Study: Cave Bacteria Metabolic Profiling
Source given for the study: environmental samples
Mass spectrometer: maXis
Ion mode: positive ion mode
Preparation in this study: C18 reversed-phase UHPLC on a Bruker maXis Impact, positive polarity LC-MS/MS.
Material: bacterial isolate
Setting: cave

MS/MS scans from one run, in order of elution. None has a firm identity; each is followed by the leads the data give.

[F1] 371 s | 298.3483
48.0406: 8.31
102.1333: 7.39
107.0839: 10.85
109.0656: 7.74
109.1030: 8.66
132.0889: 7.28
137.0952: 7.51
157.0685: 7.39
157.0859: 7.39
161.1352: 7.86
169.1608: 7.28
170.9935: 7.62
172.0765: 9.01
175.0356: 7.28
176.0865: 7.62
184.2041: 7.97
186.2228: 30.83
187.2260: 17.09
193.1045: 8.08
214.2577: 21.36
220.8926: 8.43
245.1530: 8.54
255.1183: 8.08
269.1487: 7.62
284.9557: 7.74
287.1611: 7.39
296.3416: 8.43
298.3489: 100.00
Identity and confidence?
Ion formula probably C20H44N+. A better scan would help confirm this.

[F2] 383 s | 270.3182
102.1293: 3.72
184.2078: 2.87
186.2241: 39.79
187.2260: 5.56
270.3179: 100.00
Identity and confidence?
Ion formula C18H40N+; adduct and structure open. A better scan would help confirm this.

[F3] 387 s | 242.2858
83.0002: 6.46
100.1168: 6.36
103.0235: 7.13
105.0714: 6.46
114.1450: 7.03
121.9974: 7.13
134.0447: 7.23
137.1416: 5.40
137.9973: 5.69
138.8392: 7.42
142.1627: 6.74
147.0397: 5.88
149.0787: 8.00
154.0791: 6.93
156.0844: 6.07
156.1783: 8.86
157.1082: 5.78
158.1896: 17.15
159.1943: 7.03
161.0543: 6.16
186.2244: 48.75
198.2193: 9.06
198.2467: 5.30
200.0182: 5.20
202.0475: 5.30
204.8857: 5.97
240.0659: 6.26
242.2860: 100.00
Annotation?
Ion formula probably C16H36N+. A better scan would help confirm this.

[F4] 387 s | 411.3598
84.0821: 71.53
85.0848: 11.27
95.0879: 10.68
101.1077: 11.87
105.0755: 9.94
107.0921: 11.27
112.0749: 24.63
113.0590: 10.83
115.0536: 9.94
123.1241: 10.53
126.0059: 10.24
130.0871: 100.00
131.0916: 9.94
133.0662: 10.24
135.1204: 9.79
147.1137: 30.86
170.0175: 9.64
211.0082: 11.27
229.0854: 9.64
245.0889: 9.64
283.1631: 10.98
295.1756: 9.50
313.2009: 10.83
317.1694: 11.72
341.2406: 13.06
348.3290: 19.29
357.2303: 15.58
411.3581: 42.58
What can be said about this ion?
Likely formula C24H46N2O3 ([M+H]+, ion C24H47N2O3+). Likely class: Carboxylic acids and derivatives.
Fragment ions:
411.3581 C24H47N2O3+ precursor
348.3290 C23H42NO+
147.1137 C6H15N2O2+
133.0662 C9H9O+
130.0871 C6H12NO2+
115.0536 C9H7+
113.0590 C6H9O2+
112.0749 C6H10NO+
101.1077 C5H13N2+
84.0821 C5H10N+

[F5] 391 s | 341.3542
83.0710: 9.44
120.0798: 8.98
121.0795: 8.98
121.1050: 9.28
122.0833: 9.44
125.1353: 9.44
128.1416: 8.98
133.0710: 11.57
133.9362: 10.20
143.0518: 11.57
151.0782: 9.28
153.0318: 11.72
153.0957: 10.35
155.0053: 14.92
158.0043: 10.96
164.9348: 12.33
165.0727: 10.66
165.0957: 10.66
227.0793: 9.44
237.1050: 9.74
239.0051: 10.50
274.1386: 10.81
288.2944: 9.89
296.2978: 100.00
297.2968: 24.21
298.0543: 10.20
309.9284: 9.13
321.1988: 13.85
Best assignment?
Ion formula probably C21H45N2O+. A better scan would help confirm this. Some main peaks are unassigned, so the spectrum may be mixed.

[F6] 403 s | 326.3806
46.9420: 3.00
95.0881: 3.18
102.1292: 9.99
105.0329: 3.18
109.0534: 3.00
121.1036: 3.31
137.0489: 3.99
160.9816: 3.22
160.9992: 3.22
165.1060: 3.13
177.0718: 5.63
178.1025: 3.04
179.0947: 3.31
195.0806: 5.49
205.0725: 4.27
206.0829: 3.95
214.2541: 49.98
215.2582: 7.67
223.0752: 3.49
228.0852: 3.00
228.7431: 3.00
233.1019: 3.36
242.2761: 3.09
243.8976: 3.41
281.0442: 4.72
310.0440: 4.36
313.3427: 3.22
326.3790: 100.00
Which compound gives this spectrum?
Ion formula probably C22H48N+. A better scan would help confirm this.
Fragment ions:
326.3790 C22H48N+ precursor
214.2541 C14H32N+
102.1292 C6H16N+

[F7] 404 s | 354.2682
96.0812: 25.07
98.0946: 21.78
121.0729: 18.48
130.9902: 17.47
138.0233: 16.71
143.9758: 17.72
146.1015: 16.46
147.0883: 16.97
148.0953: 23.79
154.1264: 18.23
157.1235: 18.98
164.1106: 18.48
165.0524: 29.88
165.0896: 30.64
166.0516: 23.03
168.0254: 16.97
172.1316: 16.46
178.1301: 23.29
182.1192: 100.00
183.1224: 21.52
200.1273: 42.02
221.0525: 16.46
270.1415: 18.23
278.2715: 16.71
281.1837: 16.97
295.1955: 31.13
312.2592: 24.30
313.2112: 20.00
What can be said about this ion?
Ion formula probably C20H36NO4+. A better scan would help confirm this. Some main peaks are unassigned, so the spectrum may be mixed.

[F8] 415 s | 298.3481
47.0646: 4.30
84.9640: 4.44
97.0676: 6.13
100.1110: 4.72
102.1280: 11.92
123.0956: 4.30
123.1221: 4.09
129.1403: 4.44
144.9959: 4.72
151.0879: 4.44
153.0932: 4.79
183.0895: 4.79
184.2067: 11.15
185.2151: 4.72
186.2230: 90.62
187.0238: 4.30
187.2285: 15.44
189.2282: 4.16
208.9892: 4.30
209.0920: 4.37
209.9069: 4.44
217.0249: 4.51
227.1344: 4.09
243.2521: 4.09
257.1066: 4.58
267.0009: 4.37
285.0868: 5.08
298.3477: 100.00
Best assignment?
Ion formula probably C20H44N+. Likely class: Organonitrogen compounds.
Fragment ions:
298.3477 C20H44N+ precursor
186.2230 C12H28N+
184.2067 C12H26N+
102.1280 C6H16N+
100.1110 C6H14N+

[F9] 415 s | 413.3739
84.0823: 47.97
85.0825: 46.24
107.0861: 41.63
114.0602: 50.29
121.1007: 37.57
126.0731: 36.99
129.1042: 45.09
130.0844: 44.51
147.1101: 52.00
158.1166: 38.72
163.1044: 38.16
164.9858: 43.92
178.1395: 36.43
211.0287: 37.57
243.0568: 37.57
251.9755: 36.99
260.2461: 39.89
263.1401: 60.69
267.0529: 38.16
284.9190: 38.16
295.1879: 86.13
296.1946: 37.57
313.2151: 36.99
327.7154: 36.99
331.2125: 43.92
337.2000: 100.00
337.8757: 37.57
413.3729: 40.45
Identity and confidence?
Ion formula probably C24H49N2O3+. A better scan would help confirm this. Some main peaks are unassigned, so the spectrum may be mixed.

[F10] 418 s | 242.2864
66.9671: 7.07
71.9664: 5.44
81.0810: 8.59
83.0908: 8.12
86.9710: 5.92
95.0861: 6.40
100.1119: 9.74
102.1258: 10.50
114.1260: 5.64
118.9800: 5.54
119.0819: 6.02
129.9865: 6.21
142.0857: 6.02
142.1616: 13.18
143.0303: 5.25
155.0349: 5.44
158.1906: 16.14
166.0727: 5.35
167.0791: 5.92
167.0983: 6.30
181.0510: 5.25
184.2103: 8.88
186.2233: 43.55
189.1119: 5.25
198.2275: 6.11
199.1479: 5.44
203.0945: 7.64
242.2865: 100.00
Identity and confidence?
Ion formula probably C16H36N+. A better scan would help confirm this.

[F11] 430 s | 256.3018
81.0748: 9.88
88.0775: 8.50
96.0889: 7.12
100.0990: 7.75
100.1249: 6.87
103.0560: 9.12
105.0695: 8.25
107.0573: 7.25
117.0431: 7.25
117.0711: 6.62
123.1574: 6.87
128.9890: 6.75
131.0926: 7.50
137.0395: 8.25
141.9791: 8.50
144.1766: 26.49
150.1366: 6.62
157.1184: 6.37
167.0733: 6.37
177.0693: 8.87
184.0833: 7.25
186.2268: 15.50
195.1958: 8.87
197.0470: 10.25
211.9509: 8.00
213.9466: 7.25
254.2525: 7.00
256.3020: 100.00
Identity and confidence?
Fragments with one fitting formula: 144.1766 C9H22N+. No confident formula. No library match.

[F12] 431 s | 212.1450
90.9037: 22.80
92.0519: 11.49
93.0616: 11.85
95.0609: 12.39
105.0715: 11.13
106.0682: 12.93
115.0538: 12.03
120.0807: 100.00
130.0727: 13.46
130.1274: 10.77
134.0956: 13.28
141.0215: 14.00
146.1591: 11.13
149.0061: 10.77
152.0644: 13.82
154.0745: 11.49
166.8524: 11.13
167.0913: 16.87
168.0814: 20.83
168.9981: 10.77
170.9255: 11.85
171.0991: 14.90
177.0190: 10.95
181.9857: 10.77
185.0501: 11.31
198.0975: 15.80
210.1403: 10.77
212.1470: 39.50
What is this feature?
Ion formula C15H18N+; adduct and structure open. A better scan would help confirm this. Some main peaks are unassigned, so the spectrum may be mixed.

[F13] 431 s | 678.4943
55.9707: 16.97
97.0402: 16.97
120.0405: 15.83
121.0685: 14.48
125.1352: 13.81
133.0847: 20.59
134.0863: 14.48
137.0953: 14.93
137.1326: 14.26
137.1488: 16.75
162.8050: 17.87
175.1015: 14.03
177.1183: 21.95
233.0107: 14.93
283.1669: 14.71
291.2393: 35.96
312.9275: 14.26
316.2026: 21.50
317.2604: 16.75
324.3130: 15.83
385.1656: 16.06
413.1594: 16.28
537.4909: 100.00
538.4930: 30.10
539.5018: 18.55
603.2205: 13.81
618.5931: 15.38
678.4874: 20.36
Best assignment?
Fragments with one fitting formula: 97.0402 C4H5N2O+. No confident formula. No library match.

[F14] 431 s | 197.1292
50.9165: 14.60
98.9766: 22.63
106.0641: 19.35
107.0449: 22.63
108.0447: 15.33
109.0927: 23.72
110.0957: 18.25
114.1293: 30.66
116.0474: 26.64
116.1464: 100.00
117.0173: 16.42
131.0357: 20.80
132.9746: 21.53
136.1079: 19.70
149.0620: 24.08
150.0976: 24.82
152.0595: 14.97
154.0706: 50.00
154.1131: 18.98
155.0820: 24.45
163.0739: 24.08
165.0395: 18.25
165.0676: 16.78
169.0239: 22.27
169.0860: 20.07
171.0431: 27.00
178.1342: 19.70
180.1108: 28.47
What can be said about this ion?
Neutral losses: C3H6 to 155.0820. Fragments with one fitting formula: 114.1293 C7H16N+. No confident formula. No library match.

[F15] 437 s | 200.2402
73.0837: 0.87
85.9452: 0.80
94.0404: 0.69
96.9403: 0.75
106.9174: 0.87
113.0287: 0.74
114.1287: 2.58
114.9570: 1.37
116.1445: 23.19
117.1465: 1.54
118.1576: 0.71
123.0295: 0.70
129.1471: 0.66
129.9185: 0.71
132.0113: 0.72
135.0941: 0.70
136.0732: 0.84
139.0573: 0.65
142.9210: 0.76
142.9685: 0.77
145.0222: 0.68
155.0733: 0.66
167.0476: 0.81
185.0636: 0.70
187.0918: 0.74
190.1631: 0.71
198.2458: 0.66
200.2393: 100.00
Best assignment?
Fragments with one fitting formula: 116.1445 C7H18N+, 114.1287 C7H16N+. No confident formula. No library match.
